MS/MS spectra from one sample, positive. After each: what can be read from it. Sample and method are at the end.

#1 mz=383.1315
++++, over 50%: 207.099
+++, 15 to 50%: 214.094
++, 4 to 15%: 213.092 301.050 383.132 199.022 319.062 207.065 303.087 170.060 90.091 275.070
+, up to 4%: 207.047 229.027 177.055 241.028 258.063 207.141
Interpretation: C16H24NaO9+; most likely C16H24O9 as [M+Na]+. No structure assigned. Another ion of the same compound would help confirm this. Confidence 0.83. Energy setting: 30.
Peaks:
  383.132 C16H24NaO9+ (precursor)
  213.092 C14H13O2+
  207.099 C10H16NaO3+
  207.065 C11H11O4+
  199.022 C6H8NaO6+

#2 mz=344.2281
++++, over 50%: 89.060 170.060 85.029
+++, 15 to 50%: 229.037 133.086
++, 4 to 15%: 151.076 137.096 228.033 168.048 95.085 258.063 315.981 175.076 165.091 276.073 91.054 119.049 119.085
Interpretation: Tentatively heptaethylene glycol, OCCOCCOCCOCCOCCOCCOCCO (C14H30O8, [M+NH4]+). Confidence 0.62. Energy setting: 40.
Ranked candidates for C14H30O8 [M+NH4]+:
  heptaethylene glycol, OCCOCCOCCOCCOCCOCCOCCO (62%)
  2-(1,2,12-trihydroperoxydodecan-2-yloxy)ethanol, OCCOC(CCCCCCCCCCOO)(COO)OO (3%)
  something else (35%)
Peaks:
  175.076 C11H11O2+
  165.091 C10H13O2+
  151.076 C9H11O2+
  137.096 C9H13O+
  133.086 C6H13O3+
  119.085 C9H11+
  119.049 C8H7O+
  95.085 C7H11+
  91.054 C7H7+
  89.060 C4H9O2+
  85.029 C4H5O2+

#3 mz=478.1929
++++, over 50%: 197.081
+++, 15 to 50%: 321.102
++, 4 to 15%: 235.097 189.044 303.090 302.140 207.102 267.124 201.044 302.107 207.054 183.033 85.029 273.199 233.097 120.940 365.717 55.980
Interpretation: Best ion formula, uncertain: C20H32NO12+. Confidence 0.69. Energy setting: 40.
Peaks:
  302.140 C17H20NO4+
  267.124 C14H19O5+
  235.097 C13H15O4+
  233.097 C17H13O+
  207.102 C12H15O3+
  197.081 C10H13O4+
  85.029 C4H5O2+

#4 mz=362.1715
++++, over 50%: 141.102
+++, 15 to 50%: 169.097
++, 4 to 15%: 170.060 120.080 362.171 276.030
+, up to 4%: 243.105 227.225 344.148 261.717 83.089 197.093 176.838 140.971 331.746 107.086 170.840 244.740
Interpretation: C18H24N3O5+; most likely C18H23N3O5 as [M+H]+. No structure assigned. Confidence 0.73. Energy setting: 30.
Ranked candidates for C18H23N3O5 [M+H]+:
  CC(C)C1N=C(O)C(CC(=O)NC(Cc2ccccc2)C(=O)O)N=C1O (in silico) (14%)
  something else (86%)
Peaks:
  362.171 C18H24N3O5+ (precursor)
  170.060 C11H8NO+
  169.097 C8H13N2O2+
  141.102 C7H13N2O+
  120.080 C8H10N+

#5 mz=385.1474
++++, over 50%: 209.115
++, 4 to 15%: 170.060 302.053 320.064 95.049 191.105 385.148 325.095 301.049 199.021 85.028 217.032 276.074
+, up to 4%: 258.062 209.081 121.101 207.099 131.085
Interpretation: C16H26NaO9+; most likely C16H26O9 as [M+Na]+. No structure assigned. Confidence 0.79. Energy setting: 30.
Peaks:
  385.148 C16H26NaO9+ (precursor)
  217.032 C6H10NaO7+
  209.115 C10H18NaO3+
  199.021 C6H8NaO6+
  191.105 C10H16NaO2+
  95.049 C6H7O+
  85.028 C4H5O2+

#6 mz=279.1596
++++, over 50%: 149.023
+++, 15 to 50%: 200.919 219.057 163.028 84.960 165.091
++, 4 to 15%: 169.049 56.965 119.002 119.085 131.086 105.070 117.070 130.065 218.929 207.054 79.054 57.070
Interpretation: C16H23O4+; most likely C16H22O4 as [M+H]+. No structure assigned. Confidence 0.90. Energy setting: 40.
Ranked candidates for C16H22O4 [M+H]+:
  Dibutyl phthalate, CCCCOC(=O)c1ccccc1C(=O)OCCCC (24%)
  Diisobutyl phthalate, CC(C)COC(=O)c1ccccc1C(=O)OCC(C)C (8%)
  2-Methyl butyl propyl phthalate, CCCOC(=O)c1ccccc1C(=O)OCC(C)CC (6%)
  Butyl isobutyl phthalate, CCCCOC(=O)c1ccccc1C(=O)OCC(C)C (4%)
  something else (58%)
Peaks:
  169.049 C8H9O4+
  165.091 C10H13O2+
  149.023 C8H5O3+
  131.086 C10H11+
  119.085 C9H11+
  117.070 C9H9+
  105.070 C8H9+
  79.054 C6H7+
  57.070 C4H9+

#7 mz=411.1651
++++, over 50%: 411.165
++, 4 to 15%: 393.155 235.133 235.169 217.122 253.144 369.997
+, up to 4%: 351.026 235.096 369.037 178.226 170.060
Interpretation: Best ion formula, uncertain: C20H27O9+. Confidence 0.65. Energy setting: 10.
Peaks:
  411.165 C20H27O9+ (precursor)
  393.155 C20H25O8+ (loss of H2O)
  253.144 C14H21O4+
  235.169 C15H23O2+
  235.133 C14H19O3+
  217.122 C14H17O2+

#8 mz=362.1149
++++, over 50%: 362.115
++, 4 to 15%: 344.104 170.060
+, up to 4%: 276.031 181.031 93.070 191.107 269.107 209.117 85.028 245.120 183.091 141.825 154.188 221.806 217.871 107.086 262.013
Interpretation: Mass differences fit H2O to 344.104. Small ions: 107.086 C8H11+, 93.070 C7H9+, 85.028 C4H5O2+. Energy setting: 30.

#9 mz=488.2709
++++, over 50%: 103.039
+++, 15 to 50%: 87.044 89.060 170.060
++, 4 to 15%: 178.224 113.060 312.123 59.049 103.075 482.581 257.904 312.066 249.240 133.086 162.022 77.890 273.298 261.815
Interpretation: Best ion formula, uncertain: C20H42NO12+. Confidence 0.80. Energy setting: 50.
Peaks:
  170.060 C11H8NO+
  133.086 C6H13O3+
  113.060 C6H9O2+
  103.075 C5H11O2+
  103.039 C4H7O3+
  89.060 C4H9O2+
  87.044 C4H7O2+
  59.049 C3H7O+

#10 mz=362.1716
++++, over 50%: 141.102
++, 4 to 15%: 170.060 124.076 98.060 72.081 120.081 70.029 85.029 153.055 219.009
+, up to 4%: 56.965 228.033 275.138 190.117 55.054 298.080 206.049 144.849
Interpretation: Best ion formula, uncertain: C18H24N3O5+. Confidence 0.69. Energy setting: 50.
Peaks:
  170.060 C11H8NO+
  153.055 C8H9O3+
  141.102 C7H13N2O+
  124.076 C7H10NO+
  120.081 C8H10N+
  98.060 C5H8NO+
  85.029 C4H5O2+
  72.081 C4H10N+
  70.029 C3H4NO+

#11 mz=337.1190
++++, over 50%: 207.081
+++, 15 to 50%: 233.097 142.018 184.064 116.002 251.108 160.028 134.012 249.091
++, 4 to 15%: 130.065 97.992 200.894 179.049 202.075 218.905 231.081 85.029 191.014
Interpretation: Small ions: 130.065 C9H8N+, 85.029 C4H5O2+. Energy setting: 40.

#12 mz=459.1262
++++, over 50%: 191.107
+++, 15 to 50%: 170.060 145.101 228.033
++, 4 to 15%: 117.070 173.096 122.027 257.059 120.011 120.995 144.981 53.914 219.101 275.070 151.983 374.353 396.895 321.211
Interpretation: C21H24NaO10+; most likely C21H24O10 as [M+Na]+. No structure assigned. This scan alone may not settle the call. Confidence 0.90. Energy setting: 50.
Peaks:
  275.070 C18H11O3+
  219.101 C13H15O3+
  191.107 C12H15O2+
  173.096 C12H13O+
  145.101 C11H13+
  117.070 C9H9+

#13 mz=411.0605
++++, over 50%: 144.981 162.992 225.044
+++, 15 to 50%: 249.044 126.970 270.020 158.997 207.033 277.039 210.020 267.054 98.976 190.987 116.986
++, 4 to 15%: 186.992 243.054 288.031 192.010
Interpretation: Likely metal adduct ion. Confidence 0.55. Energy setting: 40.

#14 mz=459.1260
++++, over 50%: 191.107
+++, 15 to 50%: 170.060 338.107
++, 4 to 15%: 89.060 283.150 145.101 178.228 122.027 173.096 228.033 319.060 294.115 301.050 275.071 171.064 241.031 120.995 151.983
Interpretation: C21H24NaO10+; most likely C21H24O10 as [M+Na]+. No structure assigned. This scan alone may not settle the call. Confidence 0.87. Energy setting: 40.
Peaks:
  319.060 C19H11O5+
  275.071 C18H11O3+
  241.031 C8H10NaO7+
  191.107 C12H15O2+
  173.096 C12H13O+
  145.101 C11H13+
  89.060 C4H9O2+

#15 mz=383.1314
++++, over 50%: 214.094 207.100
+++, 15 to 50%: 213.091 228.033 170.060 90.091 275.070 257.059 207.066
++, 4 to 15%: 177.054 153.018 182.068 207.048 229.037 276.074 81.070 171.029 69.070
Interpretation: Composition C16H24NaO9+; not identified further. This scan alone may not settle the call. Energy setting: 40.

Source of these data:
Source given for the study: Homo sapiens
Title: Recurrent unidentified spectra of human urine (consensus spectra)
